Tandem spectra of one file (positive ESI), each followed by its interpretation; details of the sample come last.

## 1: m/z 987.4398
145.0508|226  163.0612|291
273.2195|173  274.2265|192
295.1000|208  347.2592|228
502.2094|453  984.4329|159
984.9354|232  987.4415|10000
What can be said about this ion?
C45H72NaO22+; most likely C45H72O22 as [M+Na]+. No structure assigned. Another ion of the same compound would help confirm this. Confidence 0.87. It comes off at 5.0 min.
Peak assignments: 145.0508 C6H9O4+; 163.0612 C6H11O5+; 273.2195 C17H30NaO+; 502.2094 C23H34O12+•; 987.4415 C45H72NaO22+ (precursor)

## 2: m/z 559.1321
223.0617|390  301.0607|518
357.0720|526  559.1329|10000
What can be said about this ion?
Likely siloxane background ion. This scan alone may not settle the call. Confidence 0.93. It comes off at 8.9 min.

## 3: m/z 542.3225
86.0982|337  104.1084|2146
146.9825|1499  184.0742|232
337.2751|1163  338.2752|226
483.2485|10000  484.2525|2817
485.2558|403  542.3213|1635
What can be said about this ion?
The ion is C26H50NNaO7P+. This scan alone may not settle the call. It comes off at 6.8 min.

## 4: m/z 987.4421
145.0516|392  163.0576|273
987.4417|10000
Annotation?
The ion is C45H72NaO22+. Another ion of the same compound would help confirm this. It comes off at 5.0 min.

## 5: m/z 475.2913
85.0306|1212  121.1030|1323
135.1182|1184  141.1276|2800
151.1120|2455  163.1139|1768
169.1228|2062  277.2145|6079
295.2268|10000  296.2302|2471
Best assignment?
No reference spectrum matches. Formula: undetermined. By mass alone: 135.1182 C10H15+. It comes off at 5.1 min.

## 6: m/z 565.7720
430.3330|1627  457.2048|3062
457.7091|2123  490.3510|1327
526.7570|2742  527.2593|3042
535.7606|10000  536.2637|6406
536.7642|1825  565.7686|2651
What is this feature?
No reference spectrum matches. Formula: undetermined. It comes off at 4.2 min.

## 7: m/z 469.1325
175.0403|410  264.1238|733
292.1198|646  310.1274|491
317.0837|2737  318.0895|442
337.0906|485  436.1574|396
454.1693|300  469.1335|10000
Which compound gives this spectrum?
The ion is C19H26NaO12+. This scan alone may not settle the call. It comes off at 3.3 min.

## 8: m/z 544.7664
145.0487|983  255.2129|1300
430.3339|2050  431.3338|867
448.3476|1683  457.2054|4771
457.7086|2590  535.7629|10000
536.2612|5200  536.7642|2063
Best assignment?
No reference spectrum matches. Formula: undetermined. It comes off at 4.1 min.

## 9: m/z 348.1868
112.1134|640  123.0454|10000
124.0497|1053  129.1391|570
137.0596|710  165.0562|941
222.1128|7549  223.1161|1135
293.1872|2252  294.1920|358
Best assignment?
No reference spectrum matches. Formula: undetermined. By mass alone: 129.1391 C7H17N2+, 123.0454 C7H7O2+, 112.1134 C7H14N+. It comes off at 3.7 min.

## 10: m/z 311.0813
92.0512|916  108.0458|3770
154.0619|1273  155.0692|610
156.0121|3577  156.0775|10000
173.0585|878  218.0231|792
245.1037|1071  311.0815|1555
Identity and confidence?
[M+H]+ of C12H14N4O4S, probably Sulfadimethoxine, COc1cc(NS(=O)(=O)c2ccc(N)cc2)nc(OC)n1. Class: Benzene and substituted derivatives. Confidence 0.79. It comes off at 4.3 min.
Peak assignments: 108.0458 C6H6NO+; 154.0619 C6H8N3O2+; 156.0121 C6H6NO2S+; 156.0775 C6H10N3O2+; 245.1037 C12H13N4O2+ (loss of H2O2S); 311.0815 C12H15N4O4S+ (precursor)
Structure candidates for C12H14N4O4S [M+H]+, most likely first: 79% Sulfadimethoxine, COc1cc(NS(=O)(=O)c2ccc(N)cc2)nc(OC)n1; 9% sulphamoprine, COc1cc(OC)nc(NS(=O)(=O)c2ccc(N)cc2)n1; 5% Sulfadoxine, COc1ncnc(NS(=O)(=O)c2ccc(N)cc2)c1OC; 7% none of these

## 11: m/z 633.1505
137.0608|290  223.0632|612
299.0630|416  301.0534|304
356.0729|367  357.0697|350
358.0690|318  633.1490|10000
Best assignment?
Likely siloxane background ion. This scan alone may not settle the call. Confidence 0.93. It comes off at 9.5 min.

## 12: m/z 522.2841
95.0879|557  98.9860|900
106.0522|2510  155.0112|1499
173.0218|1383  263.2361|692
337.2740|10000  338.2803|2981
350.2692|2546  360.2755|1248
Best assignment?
The ion is C24H45NO9P+. It comes off at 6.6 min.

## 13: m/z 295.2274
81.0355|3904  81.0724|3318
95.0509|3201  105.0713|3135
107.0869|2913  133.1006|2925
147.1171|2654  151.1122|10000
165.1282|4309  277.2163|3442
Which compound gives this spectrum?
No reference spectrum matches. Formula: undetermined. By mass alone: 165.1282 C11H17O+, 147.1171 C11H15+, 107.0869 C8H11+. It comes off at 7.3 min.

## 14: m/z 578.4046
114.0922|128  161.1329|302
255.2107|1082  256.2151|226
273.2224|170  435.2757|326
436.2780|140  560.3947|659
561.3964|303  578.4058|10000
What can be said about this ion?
The ion is C33H56NO7+. This scan alone may not settle the call. It comes off at 4.5 min.

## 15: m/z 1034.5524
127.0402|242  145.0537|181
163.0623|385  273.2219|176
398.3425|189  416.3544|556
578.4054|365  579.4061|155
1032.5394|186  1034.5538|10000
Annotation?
Likely Tomatine, CC1CCC2(NC1)OC1CC3C4CCC5CC(OC6OC(CO)C(OC7OC(CO)C(O)C(OC8OCC(O)C(O)C8O)C7OC7OC(CO)C(O)C(O)C7O)C(O)C6O)CCC5(C)C4CCC3(C)C1C2C or a close isomer (C50H83NO21, [M+H]+). Confidence 0.85. It comes off at 4.6 min.
Peak assignments: 127.0402 C6H7O3+; 145.0537 C9H7NO+•; 273.2219 C19H29O+; 398.3425 C27H44NO+; 416.3544 C27H46NO2+; 1034.5538 C50H84NO21+ (precursor)
Structure candidates for C50H83NO21 [M+H]+, most likely first: 85% Tomatine, CC1CCC2(NC1)OC1CC3C4CCC5CC(OC6OC(CO)C(OC7OC(CO)C(O)C(OC8OCC(O)C(O)C8O)C7OC7OC(CO)C(O)C(O)C7O)C(O)C6O)CCC5(C)C4CCC3(C)C1C2C; 4% CC1CCC2(NC1)OC1CC3C4CCC5CC(OC6OC(CO)C(OC7OC(CO)C(OC8OCC(O)C(O)C8O)C(O)C7OC7OC(CO)C(O)C(O)C7O)C(O)C6O)CCC5(C)C4CCC3(C)C1C2C; 11% none of these

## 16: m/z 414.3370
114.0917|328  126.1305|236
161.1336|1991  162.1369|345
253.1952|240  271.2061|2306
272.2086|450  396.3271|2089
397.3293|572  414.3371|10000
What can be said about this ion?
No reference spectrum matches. Ranked ion formulas (unconfirmed): C27H44NO2+ 0.96. If right, neutral C27H43NO2, [M+H]+. If C27H44NO2+: main product ions: 396.3271 C27H42NO+, 271.2061 C19H27O+, 161.1336 C12H17+, 114.0917 C6H12NO+. Mass differences fit H2O to 396.3271. It comes off at 5.7 min.

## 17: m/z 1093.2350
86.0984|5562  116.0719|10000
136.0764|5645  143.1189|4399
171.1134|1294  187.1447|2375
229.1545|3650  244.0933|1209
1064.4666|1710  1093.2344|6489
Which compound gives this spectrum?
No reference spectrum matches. Formula: undetermined. By mass alone: 143.1189 C7H15N2O+, 136.0764 C8H10NO+, 116.0719 C5H10NO2+. It comes off at 5.3 min.

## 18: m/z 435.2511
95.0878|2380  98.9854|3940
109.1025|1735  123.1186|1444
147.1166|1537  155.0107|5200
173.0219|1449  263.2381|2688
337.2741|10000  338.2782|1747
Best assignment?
Tentatively the lipid LPA 18:2 (C21H39O7P, [M+H]+). Confidence 0.58. It comes off at 7.1 min.
Peak assignments: 98.9854 H4O4P+; 109.1025 C8H13+; 155.0107 C3H8O5P+; 173.0219 C3H10O6P+; 263.2381 C18H31O+; 337.2741 C21H37O3+ (loss of H3PO4)

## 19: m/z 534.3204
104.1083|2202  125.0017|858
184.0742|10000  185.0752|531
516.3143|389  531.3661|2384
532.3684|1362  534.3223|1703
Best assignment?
Tentatively the lipid PC 18:2 (C26H48NO8P, [M+H]+). This scan alone may not settle the call. Confidence 0.59. It comes off at 6.0 min.
Peak assignments: 104.1083 C5H14NO+; 184.0742 C5H15NO4P+; 534.3223 C26H49NO8P+ (precursor)

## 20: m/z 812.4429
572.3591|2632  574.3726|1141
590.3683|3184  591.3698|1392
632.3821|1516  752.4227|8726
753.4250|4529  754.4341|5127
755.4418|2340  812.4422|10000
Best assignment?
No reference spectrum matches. Formula: undetermined. Mass differences fit C2H4O2 to 752.4227, C6H12O6 to 632.3821. It comes off at 4.0 min.

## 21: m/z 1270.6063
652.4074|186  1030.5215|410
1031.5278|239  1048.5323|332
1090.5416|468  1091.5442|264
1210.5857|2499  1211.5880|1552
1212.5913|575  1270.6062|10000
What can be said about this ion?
The ion is C58H96NO29+. It comes off at 4.0 min.

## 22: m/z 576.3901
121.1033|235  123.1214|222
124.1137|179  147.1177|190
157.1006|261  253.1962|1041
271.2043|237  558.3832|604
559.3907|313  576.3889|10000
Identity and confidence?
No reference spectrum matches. Formula: undetermined. Mass differences fit H2O to 558.3832. By mass alone: 147.1177 C11H15+. It comes off at 4.5 min.

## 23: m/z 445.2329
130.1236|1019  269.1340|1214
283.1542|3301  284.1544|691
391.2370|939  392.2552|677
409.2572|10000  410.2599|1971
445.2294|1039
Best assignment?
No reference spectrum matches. Formula: undetermined. Mass differences fit HCl to 409.2572. By mass alone: 130.1236 C7H16NO+. It comes off at 6.2 min.

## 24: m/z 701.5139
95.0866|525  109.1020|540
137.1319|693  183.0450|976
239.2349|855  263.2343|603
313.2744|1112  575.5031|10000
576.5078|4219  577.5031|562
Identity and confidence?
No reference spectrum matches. Ranked ion formulas (unconfirmed): C38H73N2O7S+ 0.57. If C38H73N2O7S+: fragments: 575.5031 C32H67N2O6+, 313.2744 C19H37O3+, 263.2343 C13H31N2O3+, 109.1020 C8H13+, 95.0866 C7H11+. It comes off at 9.3 min.

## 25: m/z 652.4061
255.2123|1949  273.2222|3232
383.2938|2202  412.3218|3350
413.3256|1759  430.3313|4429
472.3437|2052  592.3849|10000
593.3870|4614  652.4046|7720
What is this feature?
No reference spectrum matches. Formula: undetermined. Mass differences fit C6H12O6 to 472.3437. It comes off at 4.0 min.

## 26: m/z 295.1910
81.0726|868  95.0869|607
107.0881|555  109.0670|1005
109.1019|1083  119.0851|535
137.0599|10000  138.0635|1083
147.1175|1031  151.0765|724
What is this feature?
Best ion formula, uncertain: C17H27O4+. This spectrum alone may not be enough to confirm it. Confidence 0.77. It comes off at 5.8 min.
Peak assignments: 95.0869 C7H11+; 109.1019 C8H13+; 137.0599 C8H9O2+; 147.1175 C11H15+; 151.0765 C9H11O2+

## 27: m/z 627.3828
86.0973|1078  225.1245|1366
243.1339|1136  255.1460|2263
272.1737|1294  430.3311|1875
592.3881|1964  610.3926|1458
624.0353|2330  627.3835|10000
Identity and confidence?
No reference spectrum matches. Formula: undetermined. By mass alone: 86.0973 C5H12N+. It comes off at 3.8 min.

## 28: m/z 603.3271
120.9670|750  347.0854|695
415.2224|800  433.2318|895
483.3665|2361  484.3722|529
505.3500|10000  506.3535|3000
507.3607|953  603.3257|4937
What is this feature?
The ion is C28H53NaO10P+. Another ion of the same compound would help confirm this. It comes off at 8.1 min.

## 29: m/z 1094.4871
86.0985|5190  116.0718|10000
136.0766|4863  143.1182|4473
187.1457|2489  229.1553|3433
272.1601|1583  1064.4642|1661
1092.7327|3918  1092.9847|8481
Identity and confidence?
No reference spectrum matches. Formula: undetermined. By mass alone: 136.0766 C8H10NO+, 116.0718 C5H10NO2+. It comes off at 5.3 min.

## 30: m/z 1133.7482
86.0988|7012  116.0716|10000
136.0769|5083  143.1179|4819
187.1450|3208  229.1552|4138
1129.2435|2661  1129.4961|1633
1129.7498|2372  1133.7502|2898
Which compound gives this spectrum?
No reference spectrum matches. Formula: undetermined. By mass alone: 136.0769 C8H10NO+, 116.0716 C5H10NO2+. It comes off at 5.2 min.

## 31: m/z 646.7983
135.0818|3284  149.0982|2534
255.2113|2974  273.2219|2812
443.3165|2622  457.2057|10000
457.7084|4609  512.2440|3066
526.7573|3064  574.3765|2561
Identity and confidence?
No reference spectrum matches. Formula: undetermined. By mass alone: 135.0818 C9H11O+. It comes off at 3.8 min.

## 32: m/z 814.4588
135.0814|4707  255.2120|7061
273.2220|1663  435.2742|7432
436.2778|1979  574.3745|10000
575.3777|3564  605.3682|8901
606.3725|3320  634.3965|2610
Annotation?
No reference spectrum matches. Formula: undetermined. Mass differences fit C6H12O6 to 634.3965. By mass alone: 135.0814 C9H11O+. It comes off at 3.8 min.

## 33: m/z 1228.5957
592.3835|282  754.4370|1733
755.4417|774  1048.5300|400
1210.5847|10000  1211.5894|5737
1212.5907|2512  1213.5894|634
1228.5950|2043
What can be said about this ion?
The ion is C56H94NO28+. This scan alone may not settle the call. It comes off at 3.8 min.

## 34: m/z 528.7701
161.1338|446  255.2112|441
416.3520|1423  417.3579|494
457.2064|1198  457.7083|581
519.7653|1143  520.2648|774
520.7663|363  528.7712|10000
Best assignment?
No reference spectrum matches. Formula: undetermined. By mass alone: 161.1338 C12H17+. It comes off at 4.5 min.

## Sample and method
Source given for the study: food metagenome
Instrument: maXis
Preparation in this study: Ethanol extraction (FoodOmics protocol); C18 reversed-phase UHPLC; Bruker maXis Impact qTOF, positive polarity, MS and MS/MS.
Run details: method: C18 reversed-phase UHPLC, maXis Impact, positive mode; material: tomato; extract: ethanol
Study: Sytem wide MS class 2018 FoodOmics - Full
